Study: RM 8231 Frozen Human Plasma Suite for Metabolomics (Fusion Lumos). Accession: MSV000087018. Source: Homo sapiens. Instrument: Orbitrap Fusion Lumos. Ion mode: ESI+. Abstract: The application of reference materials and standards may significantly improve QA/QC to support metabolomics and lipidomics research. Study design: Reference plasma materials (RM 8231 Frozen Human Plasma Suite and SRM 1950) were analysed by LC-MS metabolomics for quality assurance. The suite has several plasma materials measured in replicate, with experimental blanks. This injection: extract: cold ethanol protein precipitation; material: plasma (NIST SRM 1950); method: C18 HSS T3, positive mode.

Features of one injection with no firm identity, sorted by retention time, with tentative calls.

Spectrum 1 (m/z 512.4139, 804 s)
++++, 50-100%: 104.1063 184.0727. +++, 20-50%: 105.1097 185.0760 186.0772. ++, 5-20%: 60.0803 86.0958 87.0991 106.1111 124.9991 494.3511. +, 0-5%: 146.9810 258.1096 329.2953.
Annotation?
By mass alone: 104.1063 C5H14NO+, 86.0958 C5H12N+, 60.0803 C3H10N+.

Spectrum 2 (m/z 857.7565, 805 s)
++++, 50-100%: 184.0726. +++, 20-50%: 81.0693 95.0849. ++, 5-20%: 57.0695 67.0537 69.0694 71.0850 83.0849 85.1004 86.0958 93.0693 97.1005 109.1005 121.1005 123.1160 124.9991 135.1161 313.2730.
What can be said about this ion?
By mass alone: 135.1161 C10H15+, 123.1160 C9H15+, 121.1005 C9H13+, 109.1005 C8H13+, 97.1005 C7H13+, 95.0849 C7H11+, 93.0693 C7H9+, 86.0958 C5H12N+, 85.1004 C6H13+, 83.0849 C6H11+, 81.0693 C6H9+, 71.0850 C5H11+, 69.0694 C5H9+, 67.0537 C5H7+, 57.0695 C4H9+.

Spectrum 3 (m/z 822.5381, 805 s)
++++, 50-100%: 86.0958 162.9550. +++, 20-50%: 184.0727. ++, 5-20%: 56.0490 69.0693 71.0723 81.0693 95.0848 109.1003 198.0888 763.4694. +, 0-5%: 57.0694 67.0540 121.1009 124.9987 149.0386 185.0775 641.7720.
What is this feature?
By mass alone: 109.1003 C8H13+, 95.0848 C7H11+, 86.0958 C5H12N+, 81.0693 C6H9+, 69.0693 C5H9+, 56.0490 C3H6N+.

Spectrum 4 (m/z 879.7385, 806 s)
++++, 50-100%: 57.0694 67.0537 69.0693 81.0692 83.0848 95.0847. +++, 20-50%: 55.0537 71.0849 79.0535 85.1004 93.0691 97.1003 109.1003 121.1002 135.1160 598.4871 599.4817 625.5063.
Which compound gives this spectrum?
Likely formula C55H100O6 ([M+Na]+, ion C55H100NaO6+).
Fragment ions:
  m/z 55.0537 C4H7+
  m/z 57.0694 C4H9+
  m/z 67.0537 C5H7+
  m/z 69.0693 C5H9+
  m/z 71.0849 C5H11+
  m/z 79.0535 C6H7+
  m/z 81.0692 C6H9+
  m/z 83.0848 C6H11+
  m/z 85.1004 C6H13+
  m/z 93.0691 C7H9+
  m/z 95.0847 C7H11+
  m/z 97.1003 C7H13+
  m/z 109.1003 C8H13+
  m/z 121.1002 C9H13+
  m/z 135.1160 C10H15+
  m/z 598.4871 C37H67NaO4+•

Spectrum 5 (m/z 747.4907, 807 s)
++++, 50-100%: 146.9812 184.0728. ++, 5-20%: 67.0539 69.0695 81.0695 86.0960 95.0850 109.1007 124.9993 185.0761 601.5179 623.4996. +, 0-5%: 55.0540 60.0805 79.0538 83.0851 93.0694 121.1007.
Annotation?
By mass alone: 109.1007 C8H13+, 95.0850 C7H11+, 86.0960 C5H12N+, 81.0695 C6H9+, 69.0695 C5H9+, 67.0539 C5H7+.

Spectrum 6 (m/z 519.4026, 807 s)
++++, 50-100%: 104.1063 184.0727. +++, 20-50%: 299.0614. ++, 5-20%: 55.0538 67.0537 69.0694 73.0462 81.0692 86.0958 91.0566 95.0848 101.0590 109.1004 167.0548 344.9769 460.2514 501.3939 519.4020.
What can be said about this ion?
By mass alone: 167.0548 C6H7N4O2+, 109.1004 C8H13+, 104.1063 C5H14NO+, 101.0590 C5H9O2+, 95.0848 C7H11+, 86.0958 C5H12N+, 81.0692 C6H9+, 69.0694 C5H9+, 67.0537 C5H7+, 55.0538 C4H7+.

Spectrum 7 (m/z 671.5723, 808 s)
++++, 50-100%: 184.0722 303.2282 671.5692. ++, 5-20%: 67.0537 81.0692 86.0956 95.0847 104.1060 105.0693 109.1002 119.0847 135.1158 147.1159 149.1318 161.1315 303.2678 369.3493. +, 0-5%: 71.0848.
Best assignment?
By mass alone: 161.1315 C12H17+, 149.1318 C11H17+, 147.1159 C11H15+, 135.1158 C10H15+, 119.0847 C9H11+, 109.1002 C8H13+, 105.0693 C8H9+, 104.1060 C5H14NO+, 95.0847 C7H11+, 86.0956 C5H12N+, 81.0692 C6H9+, 67.0537 C5H7+.

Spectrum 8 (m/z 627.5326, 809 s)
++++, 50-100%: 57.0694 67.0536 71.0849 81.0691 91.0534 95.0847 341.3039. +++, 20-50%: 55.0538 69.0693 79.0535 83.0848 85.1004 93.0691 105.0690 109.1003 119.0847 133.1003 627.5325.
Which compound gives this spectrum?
Ion formula probably C41H71O4+.
Fragment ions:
  m/z 55.0538 C4H7+
  m/z 57.0694 C4H9+
  m/z 67.0536 C5H7+
  m/z 69.0693 C5H9+
  m/z 71.0849 C5H11+
  m/z 79.0535 C6H7+
  m/z 81.0691 C6H9+
  m/z 83.0848 C6H11+
  m/z 85.1004 C6H13+
  m/z 91.0534 C7H7+
  m/z 93.0691 C7H9+
  m/z 95.0847 C7H11+
  m/z 105.0690 C8H9+
  m/z 109.1003 C8H13+
  m/z 119.0847 C9H11+
  m/z 133.1003 C10H13+
  m/z 627.5325 precursor
